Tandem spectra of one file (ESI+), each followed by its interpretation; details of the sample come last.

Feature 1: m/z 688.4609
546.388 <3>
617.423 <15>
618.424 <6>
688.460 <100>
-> Best ion formula, uncertain: C35H63N5NaO7+. Estimated probability 0.71. Retention time: 9.1 min.

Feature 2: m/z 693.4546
171.102 <3> = C9H15O3+
211.094 <9>
227.126 <3>
437.214 <13> = C21H34NaO8+
438.217 <3>
483.367 <6>
484.367 <2>
505.350 <23>
506.353 <10>
691.434 <11>
691.516 <3>
693.455 <100> = C37H66NaO10+ precursor
-> Best ion formula, uncertain: C37H66NaO10+. Retention time: 11.1 min.

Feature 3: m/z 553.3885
263.197 <7> = C15H28NaO2+
312.170 <4>
313.180 <100>
314.183 <17>
315.176 <9>
550.625 <5>
553.388 <44> = C30H58NaO5S+ precursor
-> Ion C30H58NaO5S+, likely [M+Na]+ of C30H58O5S; structure open. Estimated probability 0.71. Retention time: 12.4 min.
Chance of each structure for C30H58O5S [M+Na]+: Didodecyl 3,3'-sulphinylbispropionate, CCCCCCCCCCCCOC(=O)CC[S+]([O-])CCC(=O)OCCCCCCCCCCCC 0.37; none of these 0.63

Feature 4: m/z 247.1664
107.061 <11> = C6H7N2+
124.087 <100> = C6H10N3+
125.090 <7>
148.087 <34> = C8H10N3+
149.089 <3>
165.113 <15> = C8H13N4+
189.113 <3>
-> Best ion formula, uncertain: C12H19N6+. Estimated probability 0.74. Retention time: 14.3 min.

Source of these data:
Organism listed for the study: Homo sapiens
MS platform: maXis
Title: Mattress Dust
